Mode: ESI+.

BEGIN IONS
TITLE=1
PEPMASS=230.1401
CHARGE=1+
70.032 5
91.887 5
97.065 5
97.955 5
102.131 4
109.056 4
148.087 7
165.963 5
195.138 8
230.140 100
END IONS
Ion formula probably C12H16N5+. This scan alone may not settle the call. Elutes at 366 s.

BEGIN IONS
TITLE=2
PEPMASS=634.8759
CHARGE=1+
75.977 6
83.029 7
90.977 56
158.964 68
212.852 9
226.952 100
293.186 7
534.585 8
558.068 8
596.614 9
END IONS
Likely inorganic or metal-containing ion. (p = 0.80). Elutes at 369 s.

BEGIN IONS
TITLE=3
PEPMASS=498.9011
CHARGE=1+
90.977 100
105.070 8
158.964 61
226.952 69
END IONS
Reads as salt cluster ion (C7H3O10F6Na6+). (p = 0.96). Elutes at 369 s.

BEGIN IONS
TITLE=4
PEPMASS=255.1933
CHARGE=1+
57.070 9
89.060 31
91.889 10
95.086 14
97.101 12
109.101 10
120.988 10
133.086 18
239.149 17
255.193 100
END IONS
[M+Na]+ of C13H28O3; best candidate, uncertain: 2-(2-nonoxyethoxy)ethanol, CCCCCCCCCOCCOCCO. Likely class: Organooxygen compounds. Another ion of the same compound would help confirm this. (p = 0.53). Elutes at 363 s.
Peak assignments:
57.070 C4H9+
95.086 C7H11+
97.101 C7H13+
109.101 C8H13+
255.193 C13H28NaO3+ precursor

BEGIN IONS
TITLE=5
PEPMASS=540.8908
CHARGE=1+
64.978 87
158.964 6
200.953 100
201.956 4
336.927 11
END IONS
Likely inorganic or metal-containing ion. (p = 0.80). Elutes at 373 s.

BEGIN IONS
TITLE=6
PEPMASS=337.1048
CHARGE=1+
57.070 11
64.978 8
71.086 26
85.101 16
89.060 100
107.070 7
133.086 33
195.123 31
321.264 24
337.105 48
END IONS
Ion formula probably C18H18NaO5+. Another ion of the same compound would help confirm this. (p = 0.78). Elutes at 364 s.
Peak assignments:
57.070 C4H9+
71.086 C5H11+
85.101 C6H13+
107.070 C4H11O3+
337.105 C18H18NaO5+ precursor

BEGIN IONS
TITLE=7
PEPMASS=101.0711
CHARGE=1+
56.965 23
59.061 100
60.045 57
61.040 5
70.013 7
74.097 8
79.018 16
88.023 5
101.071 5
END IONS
Ion formula probably C4H9N2O+. (p = 0.88). Elutes at 368 s.
Peak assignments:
59.061 C2H7N2+ (loss of C2H2O)
60.045 C2H6NO+ (loss of C2H3N)
101.071 C4H9N2O+ precursor

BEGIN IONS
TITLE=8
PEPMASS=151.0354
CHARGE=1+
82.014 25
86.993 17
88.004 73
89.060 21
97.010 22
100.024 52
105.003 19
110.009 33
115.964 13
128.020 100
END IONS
Reads as magnesium adduct ion (MgC5H7N2O2+). This scan alone may not settle the call. (p = 0.77). Elutes at 374 s.

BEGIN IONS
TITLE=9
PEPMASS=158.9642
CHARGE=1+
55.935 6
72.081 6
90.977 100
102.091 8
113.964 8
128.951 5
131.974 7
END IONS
Likely inorganic or metal-containing ion. (p = 0.80). Elutes at 363 s.

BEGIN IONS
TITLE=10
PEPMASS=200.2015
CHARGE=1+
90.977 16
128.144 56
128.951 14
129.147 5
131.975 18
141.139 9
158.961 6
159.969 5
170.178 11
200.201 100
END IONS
C12H26NO+; most likely C12H25NO as [M+H]+. No structure assigned. Elutes at 373 s.

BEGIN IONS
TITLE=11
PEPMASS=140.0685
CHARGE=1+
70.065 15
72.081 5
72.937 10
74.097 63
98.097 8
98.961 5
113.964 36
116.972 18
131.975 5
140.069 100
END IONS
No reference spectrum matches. No formula scored well. By mass alone: 72.081 C4H10N+, 70.065 C4H8N+. Elutes at 371 s.

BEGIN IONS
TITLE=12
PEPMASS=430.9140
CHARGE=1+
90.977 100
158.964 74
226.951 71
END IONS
Reads as salt cluster ion (C6H6O12Na7+). (p = 0.84). Elutes at 365 s.

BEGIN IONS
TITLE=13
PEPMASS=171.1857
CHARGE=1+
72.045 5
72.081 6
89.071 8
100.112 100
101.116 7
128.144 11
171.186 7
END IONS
C10H23N2+; most likely C10H22N2 as [M+H]+. No structure assigned. (p = 0.89). Elutes at 371 s.
Peak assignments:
72.081 C4H10N+ (loss of C6H13N)
100.112 C6H14N+ (loss of C4H9N)
128.144 C8H18N+ (loss of C2H5N)
171.186 C10H23N2+ precursor

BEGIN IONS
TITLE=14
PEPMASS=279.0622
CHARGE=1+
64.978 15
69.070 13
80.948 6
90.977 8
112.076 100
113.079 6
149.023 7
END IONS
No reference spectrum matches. Ranked ion formulas (unconfirmed): C12H11N2O6+ (42% of fragment height). By mass alone: 69.070 C5H9+. Elutes at 371 s.

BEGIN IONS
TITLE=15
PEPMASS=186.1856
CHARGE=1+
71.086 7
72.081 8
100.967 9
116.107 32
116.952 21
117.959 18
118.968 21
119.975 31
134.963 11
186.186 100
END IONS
C11H24NO+; most likely C11H23NO as [M+H]+. No structure assigned. Elutes at 362 s.

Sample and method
Instrument: Q Exactive
Study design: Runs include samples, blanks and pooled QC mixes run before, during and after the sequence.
Data set: Laboratory UC Berkeley Metabolomics
